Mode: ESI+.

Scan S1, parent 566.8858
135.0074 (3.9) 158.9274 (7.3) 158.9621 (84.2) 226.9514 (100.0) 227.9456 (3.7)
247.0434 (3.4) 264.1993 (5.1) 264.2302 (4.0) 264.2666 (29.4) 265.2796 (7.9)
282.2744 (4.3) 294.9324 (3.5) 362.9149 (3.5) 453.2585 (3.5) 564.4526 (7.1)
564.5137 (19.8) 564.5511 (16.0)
Probably not a sample metabolite as such: salt cluster ion, C8O8F12Na5+. (p = 0.53). Eluted at 11.0 min.

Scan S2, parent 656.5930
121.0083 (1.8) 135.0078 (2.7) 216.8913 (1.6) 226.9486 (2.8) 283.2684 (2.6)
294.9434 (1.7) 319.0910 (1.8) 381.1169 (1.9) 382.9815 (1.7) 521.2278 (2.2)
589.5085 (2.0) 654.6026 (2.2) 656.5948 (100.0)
Composition C41H79NNaO3+; not identified further. Another ion of the same compound would help confirm this. Eluted at 11.0 min.

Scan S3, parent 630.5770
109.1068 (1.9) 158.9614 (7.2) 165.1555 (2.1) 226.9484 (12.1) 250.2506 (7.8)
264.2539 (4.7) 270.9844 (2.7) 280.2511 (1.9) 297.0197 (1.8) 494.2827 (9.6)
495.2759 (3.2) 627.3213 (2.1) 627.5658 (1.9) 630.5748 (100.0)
Tentative composition C41H76NO3+. A better scan would help confirm this. Eluted at 11.1 min.

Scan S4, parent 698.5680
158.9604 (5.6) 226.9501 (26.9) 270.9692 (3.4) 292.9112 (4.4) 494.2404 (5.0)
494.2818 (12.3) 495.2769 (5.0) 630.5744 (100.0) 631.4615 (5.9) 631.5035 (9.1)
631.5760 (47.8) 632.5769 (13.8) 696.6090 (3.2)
Likely inorganic or metal-containing ion. (p = 0.80). Eluted at 11.1 min.

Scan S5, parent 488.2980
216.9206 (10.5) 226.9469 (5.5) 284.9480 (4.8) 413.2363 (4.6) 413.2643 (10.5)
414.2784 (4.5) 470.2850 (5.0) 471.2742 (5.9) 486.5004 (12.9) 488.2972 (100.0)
Tentative composition C26H43NNaO6+. Eluted at 11.2 min.

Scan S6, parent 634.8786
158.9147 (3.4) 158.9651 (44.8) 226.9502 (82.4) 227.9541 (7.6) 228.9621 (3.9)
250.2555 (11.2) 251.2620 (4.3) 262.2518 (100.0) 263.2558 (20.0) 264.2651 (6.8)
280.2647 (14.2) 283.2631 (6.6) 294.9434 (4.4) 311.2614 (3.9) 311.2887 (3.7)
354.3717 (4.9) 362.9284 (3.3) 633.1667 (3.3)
Likely inorganic or metal-containing ion. A better scan would help confirm this. (p = 0.75). Eluted at 11.2 min.

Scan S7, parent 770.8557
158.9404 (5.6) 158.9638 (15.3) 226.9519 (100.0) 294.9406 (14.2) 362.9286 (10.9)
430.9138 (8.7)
Probably not a sample metabolite as such: salt cluster ion, C11H7O18F6Na10+. (p = 0.90). Eluted at 11.3 min.

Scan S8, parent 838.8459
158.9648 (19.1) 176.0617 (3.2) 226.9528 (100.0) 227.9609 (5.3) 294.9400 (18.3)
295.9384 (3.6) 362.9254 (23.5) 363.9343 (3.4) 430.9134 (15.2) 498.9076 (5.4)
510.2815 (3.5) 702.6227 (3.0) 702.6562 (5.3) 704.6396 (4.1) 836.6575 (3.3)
Probably not a sample metabolite as such: salt cluster ion, C12H8O20F6Na11+. (p = 0.89). Eluted at 11.3 min.

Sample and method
Source given for the study: animalia
Mass spectrometer: maXis
Preparation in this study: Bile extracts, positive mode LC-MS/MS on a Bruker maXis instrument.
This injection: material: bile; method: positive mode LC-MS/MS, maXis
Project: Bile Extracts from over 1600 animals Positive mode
